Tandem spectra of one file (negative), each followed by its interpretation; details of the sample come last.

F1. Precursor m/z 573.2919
59.0138 55 C2H3O2-
123.0817 60 C8H11O-
125.0973 115 C8H13O-
141.0923 113 C8H13O2-
171.1029 48 C9H15O3-
201.1133 999 C10H17O4-
202.1164 43
283.1912 108
309.1709 92 C17H25O5-
467.3018 120 C26H43O7-
485.3123 114 C26H45O8- loss of C2O4
511.2908 129
529.3023 144 C27H45O10- loss of CO2
ID: Best ion formula, uncertain: C28H45O12-. Collision energy 27.5.

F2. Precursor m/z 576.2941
59.0138 42 C2H3O2-
78.9591 999 O3P-
96.9697 102 H2O4P-
135.0453 91 C8H7O2-
152.9959 196 C3H6O5P-
168.1400 42 C10H18NO-
171.0064 208 C3H8O6P-
532.2633 81
576.2937 682 precursor
ID: Best ion formula, uncertain: C27H47NO10P-. Collision energy 27.5.

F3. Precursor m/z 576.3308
59.0139 289 C2H3O2-
78.9592 283 O3P-
80.9652 225
224.0695 115 C7H15NO5P-
225.0075 47
277.2173 999 C18H29O2-
278.2200 45
502.2946 745 C25H45NO7P- loss of C3H6O2
503.2967 67
ID: Likely formula C26H48NO7P ([M+CH3COO]-, ion C28H51NO9P-). Class: Glycerophospholipids. Collision energy 27.5.

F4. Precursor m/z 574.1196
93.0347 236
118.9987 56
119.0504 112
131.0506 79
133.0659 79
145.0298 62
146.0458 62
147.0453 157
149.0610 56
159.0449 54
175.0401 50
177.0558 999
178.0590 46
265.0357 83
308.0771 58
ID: Low-mass fragments fit 133.0659 C9H9O-, 119.0504 C8H7O-, 93.0347 C6H5O-. Possible markers: 93.0347 (phenolate). Formula: undetermined. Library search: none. Collision energy 27.5.

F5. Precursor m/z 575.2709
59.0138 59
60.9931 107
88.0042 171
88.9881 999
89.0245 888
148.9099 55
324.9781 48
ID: Low-mass fragments fit 89.0245 C3H5O3-, 59.0138 C2H3O2-. Possible markers: 89.0245 (lactate). Formula: undetermined. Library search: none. Collision energy 27.5.

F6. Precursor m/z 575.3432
55.0188 39 C3H3O-
57.0345 35 C3H5O-
59.0138 862 C2H3O2-
61.9883 53
71.0139 657 C3H3O2-
72.9932 79 C2HO3-
73.0295 133 C3H5O2-
75.0086 72 C2H3O3-
83.0140 84 C4H3O2-
85.0296 201 C4H5O2-
87.0089 116 C3H3O3-
89.0246 467 C3H5O3-
91.0404 35 C3H7O3-
95.0139 58 C5H3O2-
99.9261 46
101.0245 604 C4H5O3-
113.0245 317 C5H5O3-
115.9209 65
116.9287 251
119.0353 132 C4H7O4-
143.0352 49 C6H7O4-
161.0251 60 C9H5O3-
161.0457 272 C6H9O5-
179.0560 64 C6H11O6-
253.0930 637 C9H17O8-
475.2555 292 C23H39O10-
575.3456 999 precursor
ID: Best ion formula, uncertain: C29H51O11-. Collision energy 27.5.

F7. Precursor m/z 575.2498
59.0139 161 C2H3O2-
78.9591 608
96.9698 48
109.0294 70 C6H5O2-
133.0295 72 C8H5O2-
135.0453 999 C8H7O2-
152.9962 97
159.0453 197 C10H7O2-
161.0245 281 C9H5O3-
171.0064 135
277.1812 151 C17H25O3-
295.1910 102
327.2526 56
369.2286 190 C20H33O6-
395.2224 191
413.2331 75
439.2117 97
457.2228 61
531.2582 749
532.2621 73
ID: Best ion formula, uncertain: C30H39O11-. Collision energy 27.5.

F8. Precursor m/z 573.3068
59.0138 999 C2H3O2-
119.0503 739 C8H7O-
ID: Likely formula C32H46O9 ([M-H]-, ion C32H45O9-). Collision energy 27.5.
Structure candidates for C32H46O9 [M-H]-, most likely first: 0.34 Cucurbitacin A, CC(=O)OC(C)(C)C=CC(=O)C(C)(O)C1C(O)CC2(C)C3CC=C4C(CC(O)C(=O)C4(C)C)C3(CO)C(=O)CC12C; 0.66 something else

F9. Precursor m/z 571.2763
59.0139 306 C2H3O2-
61.9883 46
87.0088 189 C3H3O3-
125.0972 99 C8H13O-
171.1029 62 C9H15O3-
201.1134 999 C10H17O4-
369.1541 50
465.2917 64
571.2740 287 precursor
ID: Best ion formula, uncertain: C28H43O12-. Collision energy 27.5.

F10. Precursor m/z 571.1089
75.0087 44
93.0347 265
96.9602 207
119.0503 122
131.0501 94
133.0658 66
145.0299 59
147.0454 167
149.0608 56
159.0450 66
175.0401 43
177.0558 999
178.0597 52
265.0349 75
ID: Low-mass fragments fit 119.0503 C8H7O-, 93.0347 C6H5O-. Possible markers: 93.0347 (phenolate). Formula: undetermined. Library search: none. Collision energy 27.5.

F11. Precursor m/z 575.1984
59.0138 674 C2H3O2-
71.0139 562 C3H3O2-
73.0294 110 C3H5O2-
75.0089 137 C2H3O3-
85.0295 109 C4H5O2-
89.0246 285 C3H5O3-
95.0503 228 C6H7O-
101.0245 266 C4H5O3-
106.0663 523
107.0697 138
109.0289 65 C6H5O2-
113.0243 111 C5H5O3-
116.9288 295
125.0248 128 C6H5O3-
131.0351 267 C5H7O4-
135.0445 61
135.0812 114 C9H11O-
145.0303 60 C9H5O2-
149.0457 255 C5H9O5-
150.0558 318
151.0594 180
151.1129 292 C10H15O-
161.0245 152 C9H5O3-
175.0408 72 C10H7O3-
177.0921 563 C11H13O2-
179.0354 65 C9H7O4-
191.0562 268 C7H11O6-
195.1027 999 C11H15O3-
196.1063 58
219.1021 469
233.0661 283
237.1129 154
279.0288 151
339.6545 55
370.1122 224
371.1189 327
ID: Best ion formula, uncertain: C25H35O15-. Collision energy 27.5.

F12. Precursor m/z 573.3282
59.0138 351 C2H3O2-
61.9883 71
71.0139 87 C3H3O2-
73.0296 79 C3H5O2-
75.0088 56 C2H3O3-
83.0502 104 C5H7O-
87.0451 44 C4H7O2-
97.0660 70 C6H9O-
101.0247 55 C4H5O3-
101.0609 55 C5H9O2-
109.0661 76 C7H9O-
111.0452 219 C6H7O2-
123.0818 77 C8H11O-
127.0766 239 C7H11O2-
135.0819 60 C9H11O-
137.0245 62 C7H5O3-
152.0481 44
153.0925 87 C9H13O2-
339.2551 41 C20H35O4-
365.2353 41 C21H33O5-
383.2461 46 C21H35O6-
385.2595 151
405.3021 51 C25H41O4-
423.3099 80
445.2805 103
469.3172 999 C26H45O7-
470.3204 112
495.2962 728
496.3042 78
513.3069 352
514.3093 50
529.3410 170 C28H49O9- loss of CO2
537.2731 65
555.3171 554
556.3222 56
573.3292 709 precursor
ID: Best ion formula, uncertain: C29H49O11-. Collision energy 27.5.

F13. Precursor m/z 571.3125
57.0345 86 C3H5O-
59.0138 263 C2H3O2-
71.0138 162 C3H3O2-
80.9652 74
89.0245 97 C3H5O3-
97.0295 44 C5H5O2-
99.0816 44 C6H11O-
101.0245 135 C4H5O3-
113.0246 64 C5H5O3-
113.0973 50 C7H13O-
161.0458 57 C6H9O5-
167.1074 99 C10H15O2-
173.1335 71 C13H17-
193.1235 129 C12H17O2-
235.1337 96
253.0929 509 C9H17O8-
255.2121 43 C19H27-
317.2126 127 C20H29O3-
335.2228 999 C20H31O4-
336.2261 69
ID: Best ion formula, uncertain: C29H47O11-. Collision energy 27.5.

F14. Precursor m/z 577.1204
75.0088 147 C2H3O3-
109.0296 867 C6H5O2-
135.0452 95 C8H7O2-
145.0293 58 C9H5O2-
147.0455 73 C9H7O2-
157.0294 41
159.0451 253 C10H7O2-
161.0243 64 C9H5O3-
173.0242 42
175.0398 57 C10H7O3-
185.0245 298
203.0345 73
217.0504 41 C12H9O4-
229.0140 79
241.0865 54
267.0662 88 C16H11O4-
269.0822 109 C16H13O4-
277.0513 68 C17H9O4-
293.0445 42
294.0532 41
295.0611 999
296.0652 69
313.0729 54 C17H13O6-
339.0509 194
371.0778 102 C19H15O8-
457.1143 559 C23H21O10-
458.1166 41
475.1242 44
501.1042 104 C24H21O12- loss of C2H4O3
533.1316 72 C25H25O13- loss of CO2
ID: Best ion formula, uncertain: C26H25O15-. Collision energy 27.5.

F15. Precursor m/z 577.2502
59.0138 999 C2H3O2-
61.9883 102
71.0139 337 C3H3O2-
72.9932 50 C2HO3-
73.0295 278 C3H5O2-
75.0088 74 C2H3O3-
78.9591 87
83.0141 60 C4H3O2-
85.0296 88 C4H5O2-
87.0086 70 C3H3O3-
89.0244 283 C3H5O3-
97.0656 45 C6H9O-
99.9257 64
101.0245 364 C4H5O3-
103.0399 66 C4H7O3-
113.0244 149 C5H5O3-
116.9285 171
119.0351 79 C4H7O4-
125.0241 64 C6H5O3-
131.0354 64 C5H7O4-
143.0354 61 C6H7O4-
145.0511 43 C6H9O4-
161.0455 66 C6H9O5-
163.0615 403 C6H11O5-
167.1075 127 C10H15O2-
171.1030 54 C9H15O3-
191.1073 46
193.1227 51
205.0717 123 C8H13O6-
225.1494 73 C13H21O3-
247.0821 143 C10H15O7-
253.0932 213 C9H17O8-
341.2331 519
533.2983 91
572.6761 44
ID: Best ion formula, uncertain: C26H41O14-. Collision energy 27.5.

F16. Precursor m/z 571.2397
59.0138 644 C2H3O2-
61.9882 119
69.0347 59 C4H5O-
71.0138 194 C3H3O2-
73.0295 77 C3H5O2-
75.0088 115 C2H3O3-
83.0141 135 C4H3O2-
95.0141 288 C5H3O2-
99.0090 93 C4H3O3-
109.0298 63 C6H5O2-
111.0091 277 C5H3O3-
112.9884 53 C4HO4-
125.0241 77 C6H5O3-
127.0040 109 C5H3O4-
135.0302 180 C4H7O5-
142.9985 191 C5H3O5-
145.0297 57 C9H5O2-
153.0188 59
154.9980 63
187.0243 90
195.1751 66 C13H23O-
215.0201 104 C8H7O7-
237.1859 125 C15H25O2-
255.1973 112 C15H27O3-
275.2029 56 C18H27O2-
291.1968 171 C18H27O3-
335.1844 113
335.2216 53
365.1965 67
397.2233 142 C21H33O7-
409.2239 338 C22H33O7-
439.2315 91
453.2068 54
467.2292 55 C24H35O9-
527.2505 83 C26H39O11- loss of CO2
571.2390 999 precursor
ID: Best ion formula, uncertain: C27H39O13-. Collision energy 27.5.

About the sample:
Species named by the depositors: Nephrolepis auriculata
Mass spectrometer: Q Exactive
Dataset: Reference metabolome of Nephrolepis auriculata, several tissues, redundant spectra removed
